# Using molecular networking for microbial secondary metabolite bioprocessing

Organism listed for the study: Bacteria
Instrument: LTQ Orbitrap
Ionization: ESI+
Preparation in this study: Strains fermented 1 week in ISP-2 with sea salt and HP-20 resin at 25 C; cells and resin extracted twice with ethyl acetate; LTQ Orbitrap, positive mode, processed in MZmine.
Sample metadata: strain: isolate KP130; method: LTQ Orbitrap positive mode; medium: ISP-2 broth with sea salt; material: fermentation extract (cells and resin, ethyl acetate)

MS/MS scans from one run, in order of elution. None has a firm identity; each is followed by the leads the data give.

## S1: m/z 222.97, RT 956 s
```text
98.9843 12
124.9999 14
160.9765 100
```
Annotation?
Likely calcium adduct ion: CaC8H6NO2Cl+. Estimated probability 0.63.

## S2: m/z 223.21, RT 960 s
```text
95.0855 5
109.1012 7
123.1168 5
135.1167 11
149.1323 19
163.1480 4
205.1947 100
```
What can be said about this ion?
Unassigned.

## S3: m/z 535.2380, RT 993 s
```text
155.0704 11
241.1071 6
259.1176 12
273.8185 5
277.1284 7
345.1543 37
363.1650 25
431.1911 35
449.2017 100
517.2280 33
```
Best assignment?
Small ions: 155.0704 C8H11O3+.

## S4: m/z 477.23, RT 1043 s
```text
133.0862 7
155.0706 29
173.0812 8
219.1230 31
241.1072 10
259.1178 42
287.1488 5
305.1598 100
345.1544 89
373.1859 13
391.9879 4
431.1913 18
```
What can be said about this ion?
Small ions: 173.0812 C8H13O4+, 155.0706 C8H11O3+, 133.0862 C6H13O3+.

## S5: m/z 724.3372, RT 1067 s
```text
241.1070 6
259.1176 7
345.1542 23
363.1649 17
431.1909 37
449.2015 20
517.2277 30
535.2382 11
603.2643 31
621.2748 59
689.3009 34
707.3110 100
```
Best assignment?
Not annotated.

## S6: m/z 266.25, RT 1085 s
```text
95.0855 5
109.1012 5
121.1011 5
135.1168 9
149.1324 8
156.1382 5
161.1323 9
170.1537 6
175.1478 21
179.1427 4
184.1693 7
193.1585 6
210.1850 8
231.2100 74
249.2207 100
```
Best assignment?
Unknown.

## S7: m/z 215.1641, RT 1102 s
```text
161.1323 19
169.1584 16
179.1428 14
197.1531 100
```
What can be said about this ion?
Small ions: 169.1584 C11H21O+.

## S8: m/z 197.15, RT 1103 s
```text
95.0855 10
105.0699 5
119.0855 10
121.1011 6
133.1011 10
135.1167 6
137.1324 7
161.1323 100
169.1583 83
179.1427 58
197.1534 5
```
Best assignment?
Unknown.

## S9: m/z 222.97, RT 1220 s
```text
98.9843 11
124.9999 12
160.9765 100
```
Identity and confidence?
Likely calcium adduct ion: CaC8H6NO2Cl+. Estimated probability 0.63.

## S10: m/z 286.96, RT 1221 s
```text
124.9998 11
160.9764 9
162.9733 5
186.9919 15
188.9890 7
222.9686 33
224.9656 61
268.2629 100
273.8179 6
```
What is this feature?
Likely inorganic or metal-containing ion. Estimated probability 0.80.

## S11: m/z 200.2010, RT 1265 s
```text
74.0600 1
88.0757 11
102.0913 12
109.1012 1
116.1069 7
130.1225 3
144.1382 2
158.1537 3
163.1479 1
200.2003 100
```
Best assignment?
Small ions: 158.1537 C9H20NO+, 144.1382 C8H18NO+, 130.1225 C7H16NO+, 116.1069 C6H14NO+, 102.0913 C5H12NO+, 88.0757 C4H10NO+, 74.0600 C3H8NO+.

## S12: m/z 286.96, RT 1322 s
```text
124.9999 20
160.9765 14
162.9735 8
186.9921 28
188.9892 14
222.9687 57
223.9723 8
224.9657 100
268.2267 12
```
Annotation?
Likely inorganic or metal-containing ion. Estimated probability 0.80.

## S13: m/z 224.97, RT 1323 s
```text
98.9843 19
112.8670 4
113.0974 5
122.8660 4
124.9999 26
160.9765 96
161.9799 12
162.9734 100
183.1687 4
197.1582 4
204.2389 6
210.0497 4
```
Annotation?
Likely inorganic or metal-containing ion. Estimated probability 0.80.

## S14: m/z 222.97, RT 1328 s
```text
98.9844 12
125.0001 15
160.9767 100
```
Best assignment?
Likely calcium adduct ion: CaC8H6NO2Cl+. Estimated probability 0.63.

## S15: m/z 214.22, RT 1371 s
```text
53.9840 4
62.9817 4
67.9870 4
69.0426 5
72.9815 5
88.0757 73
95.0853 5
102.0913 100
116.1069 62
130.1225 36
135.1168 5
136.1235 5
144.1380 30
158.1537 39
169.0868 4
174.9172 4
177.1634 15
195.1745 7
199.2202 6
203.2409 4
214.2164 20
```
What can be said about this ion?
Unassigned.

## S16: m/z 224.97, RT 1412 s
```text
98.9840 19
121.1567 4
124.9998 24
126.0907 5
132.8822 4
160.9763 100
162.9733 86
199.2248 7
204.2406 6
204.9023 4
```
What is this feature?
Likely inorganic or metal-containing ion. Estimated probability 0.80.
